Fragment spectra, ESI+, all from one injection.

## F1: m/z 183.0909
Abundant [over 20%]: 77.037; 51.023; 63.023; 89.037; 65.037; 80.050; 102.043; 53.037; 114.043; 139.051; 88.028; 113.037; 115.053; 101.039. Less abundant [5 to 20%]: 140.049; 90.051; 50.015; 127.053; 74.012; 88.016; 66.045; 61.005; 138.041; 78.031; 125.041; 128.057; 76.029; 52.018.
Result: C12H11N2+; most likely C12H10N2 as [M+H]+. No structure assigned. RT 103 s.
Structure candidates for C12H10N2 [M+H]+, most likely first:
  5,10-dihydrophenazine, c1ccc2c(c1)Nc1ccccc1N2, p=7%
  9H-carbazol-3-amine, Nc1ccc2[nH]c3ccccc3c2c1, p=5%
  not listed, p=88%
Fragment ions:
  m/z 140.049 C10H6N+ (loss of C2H5N)
  m/z 127.053 C10H7+ (loss of C2H4N2)
  m/z 115.053 C9H7+ (loss of C3H4N2)
  m/z 113.037 C9H5+ (loss of C3H6N2)
  m/z 101.039 C8H5+ (loss of C4H6N2)
  m/z 89.037 C7H5+ (loss of C5H6N2)
  m/z 80.050 C5H6N+
  m/z 65.037 C5H5+
  m/z 63.023 C5H3+
  m/z 53.037 C4H5+
  m/z 52.018 C3H2N+
  m/z 51.023 C4H3+

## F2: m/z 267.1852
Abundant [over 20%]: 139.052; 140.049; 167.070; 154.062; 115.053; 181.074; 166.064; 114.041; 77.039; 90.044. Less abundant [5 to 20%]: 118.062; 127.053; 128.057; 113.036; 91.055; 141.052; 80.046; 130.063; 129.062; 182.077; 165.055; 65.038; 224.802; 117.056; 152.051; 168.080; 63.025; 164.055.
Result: Reads as calcium adduct ion (CaC14H29NO+). RT 103 s.

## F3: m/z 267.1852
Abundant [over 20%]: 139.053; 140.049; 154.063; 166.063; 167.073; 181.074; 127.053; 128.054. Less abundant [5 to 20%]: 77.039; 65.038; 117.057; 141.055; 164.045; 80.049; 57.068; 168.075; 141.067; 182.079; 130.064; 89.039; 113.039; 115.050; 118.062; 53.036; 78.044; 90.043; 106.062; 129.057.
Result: Reads as calcium adduct ion (CaC14H29NO+). RT 102 s.

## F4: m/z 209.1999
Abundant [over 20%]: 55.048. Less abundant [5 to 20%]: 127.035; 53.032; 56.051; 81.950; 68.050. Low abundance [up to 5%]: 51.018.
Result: Tentative composition C13H25N2+. This scan alone may not settle the call. Some main peaks are unassigned, so the spectrum may be mixed. RT 92 s.

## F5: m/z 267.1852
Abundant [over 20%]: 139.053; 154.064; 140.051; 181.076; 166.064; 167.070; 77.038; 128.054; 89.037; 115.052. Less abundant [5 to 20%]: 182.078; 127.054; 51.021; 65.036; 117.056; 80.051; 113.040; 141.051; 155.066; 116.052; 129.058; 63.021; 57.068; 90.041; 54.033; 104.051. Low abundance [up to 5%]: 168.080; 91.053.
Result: Reads as calcium adduct ion (CaC14H29NO+). RT 102 s.

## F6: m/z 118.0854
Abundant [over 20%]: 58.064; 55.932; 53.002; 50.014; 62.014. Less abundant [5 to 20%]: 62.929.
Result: Tentative composition C5H12NO2+. Class: Carboxylic acids and derivatives. RT 89 s.
Fragment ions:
  m/z 58.064 C3H8N+ (loss of C2H4O2)
  m/z 53.002 C3HO+ (loss of C2H11NO)

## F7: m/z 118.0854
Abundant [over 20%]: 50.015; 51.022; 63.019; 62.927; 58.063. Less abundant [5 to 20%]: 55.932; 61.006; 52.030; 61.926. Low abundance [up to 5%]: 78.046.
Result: Tentative composition C5H12NO2+. RT 90 s.
Fragment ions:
  m/z 58.063 C3H8N+ (loss of C2H4O2)
  m/z 51.022 C4H3+ (loss of CH9NO2)

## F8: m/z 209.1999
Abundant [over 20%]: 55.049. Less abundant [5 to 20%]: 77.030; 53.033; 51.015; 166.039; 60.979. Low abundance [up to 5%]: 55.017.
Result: Tentative composition C13H25N2+. This scan alone may not settle the call. Some main peaks are unassigned, so the spectrum may be mixed. RT 91 s.

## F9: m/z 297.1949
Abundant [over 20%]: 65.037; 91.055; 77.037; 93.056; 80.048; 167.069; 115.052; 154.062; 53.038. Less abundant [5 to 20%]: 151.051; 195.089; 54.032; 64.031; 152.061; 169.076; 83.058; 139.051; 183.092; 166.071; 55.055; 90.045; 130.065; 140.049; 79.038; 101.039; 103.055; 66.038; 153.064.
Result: C19H25N2O+; most likely C19H24N2O as [M+H]+. No structure assigned. This scan alone may not settle the call. RT 99 s.
Fragment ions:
  m/z 195.089 C13H11N2+
  m/z 183.092 C12H11N2+
  m/z 169.076 C11H9N2+
  m/z 140.049 C10H6N+
  m/z 130.065 C9H8N+
  m/z 115.052 C9H7+
  m/z 103.055 C8H7+
  m/z 101.039 C8H5+
  m/z 91.055 C7H7+
  m/z 80.048 C5H6N+
  m/z 77.037 C6H5+
  m/z 65.037 C5H5+
  m/z 55.055 C4H7+
  m/z 54.032 C3H4N+
  m/z 53.038 C4H5+

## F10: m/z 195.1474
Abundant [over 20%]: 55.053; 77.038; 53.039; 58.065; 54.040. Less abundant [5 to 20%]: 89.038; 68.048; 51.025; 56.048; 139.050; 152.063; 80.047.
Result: Tentative composition C11H19N2O+. This scan alone may not settle the call. RT 94 s.
Fragment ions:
  m/z 89.038 C7H5+
  m/z 77.038 C6H5+
  m/z 68.048 C4H6N+
  m/z 58.065 C3H8N+
  m/z 56.048 C3H6N+
  m/z 55.053 C4H7+
  m/z 53.039 C4H5+

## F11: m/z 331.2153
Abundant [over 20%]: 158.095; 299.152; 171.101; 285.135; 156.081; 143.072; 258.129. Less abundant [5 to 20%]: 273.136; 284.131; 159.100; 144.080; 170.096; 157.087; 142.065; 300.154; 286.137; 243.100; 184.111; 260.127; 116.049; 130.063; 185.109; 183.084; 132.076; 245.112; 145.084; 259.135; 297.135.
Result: [M]+ of C23H27N2; best candidate, uncertain: CN1C(=CC2=[N+](C)c3ccccc3C2(C)C)C(C)(C)c2ccccc21. RT 104 s.
Structure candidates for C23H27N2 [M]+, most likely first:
  CN1C(=CC2=[N+](C)c3ccccc3C2(C)C)C(C)(C)c2ccccc21, p=59%
  not listed, p=41%
Fragment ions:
  m/z 273.136 C19H17N2+ (loss of C4H10)
  m/z 258.129 C19H16N+ (loss of C4H11N)
  m/z 184.111 C13H14N+
  m/z 170.096 C12H12N+
  m/z 158.095 C11H12N+
  m/z 156.081 C11H10N+
  m/z 144.080 C10H10N+
  m/z 142.065 C10H8N+
  m/z 130.063 C9H8N+
  m/z 116.049 C8H6N+

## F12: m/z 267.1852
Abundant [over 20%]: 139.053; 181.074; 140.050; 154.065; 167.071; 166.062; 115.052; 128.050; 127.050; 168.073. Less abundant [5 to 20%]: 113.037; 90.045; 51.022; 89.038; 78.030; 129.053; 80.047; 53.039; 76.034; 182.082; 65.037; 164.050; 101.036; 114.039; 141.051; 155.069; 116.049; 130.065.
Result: Reads as calcium adduct ion (CaC14H29NO+). RT 100 s.

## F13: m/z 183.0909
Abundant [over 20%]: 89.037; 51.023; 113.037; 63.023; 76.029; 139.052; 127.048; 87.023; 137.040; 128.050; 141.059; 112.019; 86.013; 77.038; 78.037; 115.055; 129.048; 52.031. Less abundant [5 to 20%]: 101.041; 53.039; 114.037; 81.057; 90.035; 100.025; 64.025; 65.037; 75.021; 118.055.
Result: C12H11N2+; most likely C12H10N2 as [M+H]+. No structure assigned. This scan alone may not settle the call. RT 103 s.
Structure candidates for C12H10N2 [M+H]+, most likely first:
  5,10-dihydrophenazine, c1ccc2c(c1)Nc1ccccc1N2, p=7%
  9H-carbazol-3-amine, Nc1ccc2[nH]c3ccccc3c2c1, p=5%
  not listed, p=88%
Fragment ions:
  m/z 139.052 C11H7+ (loss of CH4N2)
  m/z 128.050 C9H6N+ (loss of C3H5N)
  m/z 115.055 C9H7+ (loss of C3H4N2)
  m/z 113.037 C9H5+ (loss of C3H6N2)
  m/z 89.037 C7H5+ (loss of C5H6N2)
  m/z 77.038 C6H5+
  m/z 63.023 C5H3+
  m/z 53.039 C4H5+
  m/z 51.023 C4H3+

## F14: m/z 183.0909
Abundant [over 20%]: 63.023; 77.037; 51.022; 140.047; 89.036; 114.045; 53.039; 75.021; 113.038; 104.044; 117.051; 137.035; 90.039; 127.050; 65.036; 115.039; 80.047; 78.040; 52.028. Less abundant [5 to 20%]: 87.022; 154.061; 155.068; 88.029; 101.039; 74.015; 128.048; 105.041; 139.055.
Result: C12H11N2+; most likely C12H10N2 as [M+H]+. No structure assigned. This scan alone may not settle the call. RT 102 s.
Fragment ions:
  m/z 139.055 C11H7+ (loss of CH4N2)
  m/z 128.048 C9H6N+ (loss of C3H5N)
  m/z 113.038 C9H5+ (loss of C3H6N2)
  m/z 101.039 C8H5+ (loss of C4H6N2)
  m/z 77.037 C6H5+
  m/z 63.023 C5H3+
  m/z 53.039 C4H5+
  m/z 51.022 C4H3+

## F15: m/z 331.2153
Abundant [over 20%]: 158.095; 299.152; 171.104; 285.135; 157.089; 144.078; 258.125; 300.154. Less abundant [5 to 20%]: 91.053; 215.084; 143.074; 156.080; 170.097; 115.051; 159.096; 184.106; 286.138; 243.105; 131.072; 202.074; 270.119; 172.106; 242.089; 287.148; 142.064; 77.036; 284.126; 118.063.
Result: [M]+ of C23H27N2; best candidate, uncertain: CN1C(=CC2=[N+](C)c3ccccc3C2(C)C)C(C)(C)c2ccccc21. RT 103 s.
Structure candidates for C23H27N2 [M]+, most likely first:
  CN1C(=CC2=[N+](C)c3ccccc3C2(C)C)C(C)(C)c2ccccc21, p=59%
  not listed, p=41%
Fragment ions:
  m/z 258.125 C19H16N+ (loss of C4H11N)
  m/z 215.084 C17H11+
  m/z 170.097 C12H12N+
  m/z 158.095 C11H12N+
  m/z 156.080 C11H10N+
  m/z 142.064 C10H8N+
  m/z 91.053 C7H7+

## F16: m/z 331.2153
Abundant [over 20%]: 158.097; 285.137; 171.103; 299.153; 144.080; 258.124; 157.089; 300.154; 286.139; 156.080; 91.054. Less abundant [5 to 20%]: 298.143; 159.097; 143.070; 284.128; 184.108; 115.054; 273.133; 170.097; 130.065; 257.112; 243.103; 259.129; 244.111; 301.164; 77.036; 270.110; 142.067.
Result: [M]+ of C23H27N2; best candidate, uncertain: CN1C(=CC2=[N+](C)c3ccccc3C2(C)C)C(C)(C)c2ccccc21. RT 102 s.
Structure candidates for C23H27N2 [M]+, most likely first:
  CN1C(=CC2=[N+](C)c3ccccc3C2(C)C)C(C)(C)c2ccccc21, p=60%
  not listed, p=40%
Fragment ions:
  m/z 244.111 C18H14N+ (loss of C5H13N)
  m/z 170.097 C12H12N+
  m/z 158.097 C11H12N+
  m/z 156.080 C11H10N+
  m/z 144.080 C10H10N+
  m/z 130.065 C9H8N+
  m/z 115.054 C9H7+
  m/z 91.054 C7H7+

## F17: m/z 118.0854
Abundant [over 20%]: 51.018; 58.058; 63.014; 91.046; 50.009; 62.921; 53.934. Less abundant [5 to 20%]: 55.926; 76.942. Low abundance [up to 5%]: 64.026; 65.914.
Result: Ion formula C5H12NO2+; adduct and structure open. This scan alone may not settle the call. Some main peaks are unassigned, so the spectrum may be mixed. RT 95 s.

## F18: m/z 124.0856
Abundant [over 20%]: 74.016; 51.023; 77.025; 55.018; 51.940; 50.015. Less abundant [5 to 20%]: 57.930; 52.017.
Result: Likely inorganic or metal-containing ion. This scan alone may not settle the call. RT 97 s.

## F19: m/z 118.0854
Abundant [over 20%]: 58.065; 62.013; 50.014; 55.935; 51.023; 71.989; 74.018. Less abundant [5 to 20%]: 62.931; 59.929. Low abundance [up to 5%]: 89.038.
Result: Ion formula C5H12NO2+; adduct and structure open. This scan alone may not settle the call. RT 89 s.
Fragment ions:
  m/z 58.065 C3H8N+ (loss of C2H4O2)
  m/z 51.023 C4H3+ (loss of CH9NO2)

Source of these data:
Organism or sample type: Antarctic bacteria
Mass spectrometer: Agilent QTOF
Treatment: lipopolysaccharide (LPS)
Medium: ES
Data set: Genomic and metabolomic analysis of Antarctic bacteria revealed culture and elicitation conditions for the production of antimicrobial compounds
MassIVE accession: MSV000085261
